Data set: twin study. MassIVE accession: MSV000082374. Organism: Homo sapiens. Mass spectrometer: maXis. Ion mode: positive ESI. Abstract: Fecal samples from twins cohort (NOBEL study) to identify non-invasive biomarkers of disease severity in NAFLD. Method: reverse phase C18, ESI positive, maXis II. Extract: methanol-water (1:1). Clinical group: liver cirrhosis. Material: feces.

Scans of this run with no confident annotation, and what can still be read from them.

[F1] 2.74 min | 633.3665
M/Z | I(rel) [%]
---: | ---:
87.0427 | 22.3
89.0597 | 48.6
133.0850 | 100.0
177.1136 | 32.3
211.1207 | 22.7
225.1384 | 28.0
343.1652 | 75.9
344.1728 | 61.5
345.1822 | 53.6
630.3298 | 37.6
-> Low-mass fragments fit 89.0597 C4H9O2+, 87.0427 C4H7O2+.

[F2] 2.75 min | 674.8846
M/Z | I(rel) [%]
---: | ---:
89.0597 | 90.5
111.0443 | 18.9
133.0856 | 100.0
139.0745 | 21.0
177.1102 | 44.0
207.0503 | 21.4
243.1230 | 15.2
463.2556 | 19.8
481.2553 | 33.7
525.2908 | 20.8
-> Low-mass fragments fit 111.0443 C6H7O2+, 89.0597 C4H9O2+.

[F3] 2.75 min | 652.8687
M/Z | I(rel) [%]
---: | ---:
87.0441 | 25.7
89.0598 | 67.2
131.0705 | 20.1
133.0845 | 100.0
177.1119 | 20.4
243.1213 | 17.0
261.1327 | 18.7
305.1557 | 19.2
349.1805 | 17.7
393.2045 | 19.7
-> Low-mass fragments fit 131.0705 C6H11O3+, 89.0598 C4H9O2+, 87.0441 C4H7O2+.

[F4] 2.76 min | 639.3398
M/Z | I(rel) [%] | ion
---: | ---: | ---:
166.0856 | 4.7 | C9H12NO2+
211.1220 | 3.7 | C14H15N2+
285.1607 | 4.1 | 
344.1721 | 5.7 | C19H24N2O4+•
345.1809 | 34.0 | C19H25N2O4+
346.1835 | 7.1 | 
470.2669 | 8.0 | C31H36NO3+
514.2547 | 6.7 | 
637.3224 | 5.3 | 
639.3394 | 100.0 | C34H47N4O8+ (precursor)
-> Ion formula probably C34H47N4O8+.

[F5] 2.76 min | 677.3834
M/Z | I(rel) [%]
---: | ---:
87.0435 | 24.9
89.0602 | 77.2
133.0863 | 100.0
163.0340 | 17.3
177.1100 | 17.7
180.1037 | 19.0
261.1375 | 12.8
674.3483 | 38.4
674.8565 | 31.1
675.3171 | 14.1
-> Low-mass fragments fit 133.0863 C6H13O3+, 89.0602 C4H9O2+, 87.0435 C4H7O2+.

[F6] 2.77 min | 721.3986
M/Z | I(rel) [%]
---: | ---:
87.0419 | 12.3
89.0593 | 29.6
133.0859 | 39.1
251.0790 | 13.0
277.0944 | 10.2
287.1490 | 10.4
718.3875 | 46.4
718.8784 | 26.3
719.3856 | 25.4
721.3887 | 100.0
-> Low-mass fragments fit 133.0859 C6H13O3+, 89.0593 C4H9O2+.

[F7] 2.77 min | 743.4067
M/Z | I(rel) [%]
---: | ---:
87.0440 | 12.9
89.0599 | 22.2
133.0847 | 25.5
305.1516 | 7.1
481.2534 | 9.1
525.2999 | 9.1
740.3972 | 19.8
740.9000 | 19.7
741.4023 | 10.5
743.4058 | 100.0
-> Low-mass fragments fit 89.0599 C4H9O2+, 87.0440 C4H7O2+.

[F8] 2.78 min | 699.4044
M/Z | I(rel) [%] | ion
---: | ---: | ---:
89.0587 | 100.0 | 
111.0476 | 17.5 | 
133.0861 | 67.2 | 
177.1146 | 49.7 | 
199.0854 | 18.6 | C12H11N2O+
206.1156 | 16.9 | 
221.1394 | 21.9 | 
305.1550 | 23.1 | C10H21N6O5+
696.3716 | 35.8 | 
696.8736 | 34.2 | 
-> Ion formula probably C36H55N6O8+. Another ion of the same compound would help confirm this.

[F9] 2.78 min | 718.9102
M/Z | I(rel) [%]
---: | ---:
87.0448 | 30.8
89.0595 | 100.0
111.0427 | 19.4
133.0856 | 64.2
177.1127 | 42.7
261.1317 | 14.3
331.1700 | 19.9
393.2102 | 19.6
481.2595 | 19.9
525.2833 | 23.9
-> Low-mass fragments fit 89.0595 C4H9O2+, 87.0448 C4H7O2+.

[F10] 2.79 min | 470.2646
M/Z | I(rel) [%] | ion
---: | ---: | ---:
166.0863 | 3.8 | C9H12NO2+
180.0999 | 3.1 | 
197.1073 | 4.0 | C13H13N2+
211.1231 | 4.1 | C14H15N2+
271.1440 | 3.0 | C16H19N2O2+
285.1591 | 3.0 | C17H21N2O2+
345.1801 | 17.0 | C19H25N2O4+
346.1838 | 4.4 | 
468.3063 | 7.1 | 
470.2655 | 100.0 | C26H36N3O5+ (precursor)
-> Ion formula probably C26H36N3O5+.

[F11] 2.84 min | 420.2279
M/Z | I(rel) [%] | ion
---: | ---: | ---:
130.0657 | 9.6 | C9H8N+
180.1002 | 9.6 | C10H14NO2+
219.0893 | 8.5 | 
220.0994 | 16.4 | C15H12N2+•
221.1067 | 17.4 | C15H13N2+
235.1208 | 17.7 | C16H15N2+
295.1427 | 100.0 | C18H19N2O2+
296.1457 | 13.6 | 
326.1492 | 13.2 | C18H20N3O3+ (C7H10 lost)
420.2257 | 46.2 | C25H30N3O3+ (precursor)
-> Ion formula probably C25H30N3O3+.
Candidates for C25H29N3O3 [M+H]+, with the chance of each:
  CC(C)N(CCCCOCC(=O)O)c1cnc(-c2ccccc2)c(-c2ccccc2)n1: 0.22
  something else: 0.78

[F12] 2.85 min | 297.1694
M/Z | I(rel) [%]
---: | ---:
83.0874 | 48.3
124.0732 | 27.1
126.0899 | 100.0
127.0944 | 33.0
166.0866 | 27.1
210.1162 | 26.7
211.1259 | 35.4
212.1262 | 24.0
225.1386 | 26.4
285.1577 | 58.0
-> Ion formula probably C17H21N4O+. A better scan would help confirm this. Some main peaks are unassigned, so the spectrum may be mixed.

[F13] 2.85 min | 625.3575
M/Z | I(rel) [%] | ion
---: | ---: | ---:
231.1141 | 16.9 | 
285.1598 | 30.1 | C17H21N2O2+
329.1477 | 18.7 | C18H21N2O4+
343.1670 | 20.1 | C24H23O2+
344.1684 | 40.5 | C16H26NO7+
468.2510 | 100.0 | C31H34NO3+
469.2578 | 20.7 | C28H37O6+
593.3358 | 98.6 | 
594.3375 | 36.6 | 
622.0278 | 32.5 | 
-> Likely formula C34H48N4O7 ([M+H]+, ion C34H49N4O7+). A better scan would help confirm this.

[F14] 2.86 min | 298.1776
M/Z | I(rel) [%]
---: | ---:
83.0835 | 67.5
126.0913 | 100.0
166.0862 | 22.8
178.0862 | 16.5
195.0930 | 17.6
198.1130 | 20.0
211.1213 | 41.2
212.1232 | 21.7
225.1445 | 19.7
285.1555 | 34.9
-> Ion formula probably C19H24NO2+. A better scan would help confirm this. Some main peaks are unassigned, so the spectrum may be mixed.

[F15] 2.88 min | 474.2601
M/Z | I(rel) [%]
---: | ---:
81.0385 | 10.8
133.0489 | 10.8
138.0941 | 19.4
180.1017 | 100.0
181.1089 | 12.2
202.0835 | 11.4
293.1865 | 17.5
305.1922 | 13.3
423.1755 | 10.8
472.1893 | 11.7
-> No annotation.

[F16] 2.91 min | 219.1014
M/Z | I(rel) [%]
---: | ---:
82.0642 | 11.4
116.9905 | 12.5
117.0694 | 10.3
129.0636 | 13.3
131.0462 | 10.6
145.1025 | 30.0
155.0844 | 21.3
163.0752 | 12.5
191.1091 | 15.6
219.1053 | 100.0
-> Neutral losses: CH2O2 + H2O to 155.0844. Low-mass fragments fit 155.0844 C12H11+, 117.0694 C9H9+, 82.0642 C5H8N+.

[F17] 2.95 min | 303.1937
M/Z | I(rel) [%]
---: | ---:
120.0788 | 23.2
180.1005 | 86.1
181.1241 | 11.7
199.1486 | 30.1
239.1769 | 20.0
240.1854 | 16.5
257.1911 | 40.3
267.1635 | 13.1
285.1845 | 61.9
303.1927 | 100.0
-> Ion formula probably C19H27O3+.

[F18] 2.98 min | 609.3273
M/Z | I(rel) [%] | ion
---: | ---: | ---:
120.0802 | 6.4 | C8H10N+
124.0768 | 5.3 | 
180.1011 | 82.5 | C10H14NO2+
181.1033 | 9.6 | 
182.0784 | 5.5 | 
303.1704 | 100.0 | C17H23N2O3+
304.1713 | 11.2 | 
317.1502 | 6.8 | C17H21N2O4+
482.2235 | 6.6 | 
484.2416 | 10.2 | C26H34N3O6+
-> Likely formula C33H44N4O7 ([M+H]+, ion C33H45N4O7+).
Candidates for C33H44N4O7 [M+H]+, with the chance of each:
  CCC1=C(C)C(Cc2[nH]c(Cc3[nH]c(CC4NC(=O)C(C)=C4CCO)c(C)c3CCC(=O)O)c(CCC(=O)O)c2C)NC1=O: 0.30
  CC=C1C(=O)NC(Cc2[nH]c(Cc3[nH]c(=CC4NC(=O)C(C)C4CC)c(=CO)c3CCC(=O)O)c(CCC(=O)O)c2C)C1C: 0.04
  CCC1C(=O)NC(Cc2[nH]c(Cc3[nH]c(C=C4NC(=O)C(C)C4CC)c(C)c3CCC(=O)O)c(CCC(=O)O)c2C)C1=CO: 0.04
  something else: 0.62

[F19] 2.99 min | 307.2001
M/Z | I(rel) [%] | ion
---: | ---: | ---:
122.0970 | 22.7 | C8H12N+
123.0982 | 7.1 | 
126.0833 | 6.3 | 
180.1004 | 14.6 | C10H14NO2+
182.0807 | 8.7 | C9H12NO3+
182.1176 | 100.0 | C10H16NO2+
183.1216 | 16.9 | 
247.1817 | 14.7 | 
248.1811 | 5.9 | 
307.1999 | 48.9 | C17H27N2O3+ (precursor)
-> Likely formula C17H26N2O3 ([M+H]+, ion C17H27N2O3+).

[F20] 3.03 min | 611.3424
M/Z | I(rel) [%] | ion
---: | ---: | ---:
180.1014 | 100.0 | C10H14NO2+
181.1037 | 10.4 | 
303.1712 | 23.5 | 
304.1732 | 3.1 | 
305.1865 | 30.6 | C17H25N2O3+
306.1902 | 6.7 | 
484.2471 | 6.2 | C31H34NO4+
486.2625 | 5.9 | C31H36NO4+
611.3428 | 5.3 | C33H47N4O7+ (precursor)
-> Likely formula C33H46N4O7 ([M+H]+, ion C33H47N4O7+).

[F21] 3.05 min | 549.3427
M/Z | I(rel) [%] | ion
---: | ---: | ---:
225.1376 | 8.7 | C15H17N2+
227.1540 | 4.5 | C15H19N2+
299.1747 | 40.0 | C18H23N2O2+
300.1823 | 34.9 | C18H24N2O2+•
301.1896 | 17.1 | C18H25N2O2+
424.2581 | 11.6 | C25H34N3O3+
425.2669 | 13.0 | C27H37O4+
426.2719 | 5.1 | 
547.3265 | 9.7 | 
549.3433 | 100.0 | C32H45N4O4+ (precursor)
-> Likely formula C32H44N4O4 ([M+H]+, ion C32H45N4O4+). A better scan would help confirm this.

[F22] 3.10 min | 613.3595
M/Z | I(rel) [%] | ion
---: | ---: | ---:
121.0884 | 3.3 | 
138.0913 | 6.8 | C8H12NO+
180.1021 | 100.0 | C10H14NO2+
181.1038 | 14.0 | 
305.1877 | 21.2 | 
-> Ion formula probably C33H49N4O7+.

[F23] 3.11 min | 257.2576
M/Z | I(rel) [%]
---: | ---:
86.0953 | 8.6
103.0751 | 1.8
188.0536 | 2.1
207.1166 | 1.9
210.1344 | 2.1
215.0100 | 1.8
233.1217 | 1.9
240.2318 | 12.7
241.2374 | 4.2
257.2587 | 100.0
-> Likely formula C15H32N2O ([M+H]+, ion C15H33N2O+).

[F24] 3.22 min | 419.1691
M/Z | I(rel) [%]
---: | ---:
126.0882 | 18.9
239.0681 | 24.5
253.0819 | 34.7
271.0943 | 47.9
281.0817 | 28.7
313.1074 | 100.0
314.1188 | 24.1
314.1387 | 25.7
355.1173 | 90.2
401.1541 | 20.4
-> Ion formula probably C22H27O8+. A better scan would help confirm this.

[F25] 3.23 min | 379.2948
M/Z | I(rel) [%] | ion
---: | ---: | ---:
245.1909 | 5.2 | 
255.1740 | 4.4 | 
273.1843 | 6.5 | 
290.2107 | 5.3 | C18H28NO2+ (C4H11NO lost)
344.2590 | 11.4 | C22H34NO2+ (H2O + NH3 lost)
345.2648 | 3.4 | 
361.2849 | 100.0 | C22H37N2O2+ (H2O lost)
362.2867 | 26.5 | 
379.2931 | 38.8 | C22H39N2O3+ (precursor)
-> Likely formula C22H38N2O3 ([M+H]+, ion C22H39N2O3+).

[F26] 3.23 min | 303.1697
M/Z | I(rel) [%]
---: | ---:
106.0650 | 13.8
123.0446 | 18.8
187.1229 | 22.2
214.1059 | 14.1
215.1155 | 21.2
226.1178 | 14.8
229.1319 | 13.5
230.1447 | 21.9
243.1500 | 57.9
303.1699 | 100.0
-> Ion formula probably C17H23N2O3+.

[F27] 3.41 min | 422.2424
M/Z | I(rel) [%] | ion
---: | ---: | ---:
103.0540 | 5.5 | C8H7+
130.0646 | 100.0 | C9H8N+
131.0690 | 12.1 | 
168.1007 | 28.4 | C9H14NO2+
173.1289 | 4.1 | C8H17N2O2+
180.1011 | 17.9 | C10H14NO2+
293.1832 | 50.7 | C16H25N2O3+
294.1912 | 4.7 | 
305.1921 | 7.5 | 
385.3076 | 4.0 | 
-> Likely formula C25H31N3O3 ([M+H]+, ion C25H32N3O3+).

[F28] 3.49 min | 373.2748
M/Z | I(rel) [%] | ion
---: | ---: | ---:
121.0977 | 12.0 | 
147.1173 | 15.5 | C11H15+
241.1832 | 10.0 | 
245.1566 | 8.5 | 
273.1832 | 15.7 | C18H25O2+
323.1102 | 8.5 | 
337.2484 | 8.7 | 
355.2612 | 100.0 | C24H35O2+ (H2O lost)
356.2567 | 24.9 | 
373.2707 | 62.8 | C24H37O3+ (precursor)
-> Ion formula probably C24H37O3+.

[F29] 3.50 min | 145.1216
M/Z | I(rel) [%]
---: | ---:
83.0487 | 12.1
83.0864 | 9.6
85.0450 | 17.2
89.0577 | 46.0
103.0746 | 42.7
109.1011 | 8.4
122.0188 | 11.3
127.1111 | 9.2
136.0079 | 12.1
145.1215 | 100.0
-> Ion formula C8H17O2+; adduct and structure open. A better scan would help confirm this.

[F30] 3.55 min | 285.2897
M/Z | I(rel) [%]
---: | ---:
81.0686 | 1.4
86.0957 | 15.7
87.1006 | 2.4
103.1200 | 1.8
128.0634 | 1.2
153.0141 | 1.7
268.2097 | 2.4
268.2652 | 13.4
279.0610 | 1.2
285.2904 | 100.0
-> Likely formula C17H36N2O ([M+H]+, ion C17H37N2O+).

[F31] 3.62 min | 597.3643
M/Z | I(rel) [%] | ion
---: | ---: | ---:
120.0817 | 3.3 | 
180.1018 | 100.0 | C10H14NO2+
181.1041 | 12.9 | 
305.1859 | 49.0 | C17H25N2O3+
306.1903 | 4.7 | 
-> [M+H]+ of C33H48N4O6, probably Stercobilinogen, CCC1C(=O)NC(Cc2[nH]c(Cc3[nH]c(CC4NC(=O)C(C)C4CC)c(C)c3CCC(=O)O)c(CCC(=O)O)c2C)C1C.
Candidates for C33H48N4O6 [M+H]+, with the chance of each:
  Stercobilinogen, CCC1C(=O)NC(Cc2[nH]c(Cc3[nH]c(CC4NC(=O)C(C)C4CC)c(C)c3CCC(=O)O)c(CCC(=O)O)c2C)C1C: 0.72
  something else: 0.28

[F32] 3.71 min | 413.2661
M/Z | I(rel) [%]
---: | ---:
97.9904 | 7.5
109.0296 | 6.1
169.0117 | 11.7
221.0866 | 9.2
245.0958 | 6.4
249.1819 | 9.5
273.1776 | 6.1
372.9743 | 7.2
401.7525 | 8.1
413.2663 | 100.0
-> Ion formula probably C24H38NaO4+. A better scan would help confirm this.

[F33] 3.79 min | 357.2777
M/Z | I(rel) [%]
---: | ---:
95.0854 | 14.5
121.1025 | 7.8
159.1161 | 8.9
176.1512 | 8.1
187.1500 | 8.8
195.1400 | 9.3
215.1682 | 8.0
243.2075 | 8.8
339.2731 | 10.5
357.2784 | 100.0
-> Ion formula probably C24H37O2+.

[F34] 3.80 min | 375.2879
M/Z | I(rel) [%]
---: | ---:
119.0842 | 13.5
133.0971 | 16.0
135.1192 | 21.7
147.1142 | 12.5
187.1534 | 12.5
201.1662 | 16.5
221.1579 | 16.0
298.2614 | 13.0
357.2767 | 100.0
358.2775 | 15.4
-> Ion formula C24H39O3+; adduct and structure open. Some main peaks are unassigned, so the spectrum may be mixed.
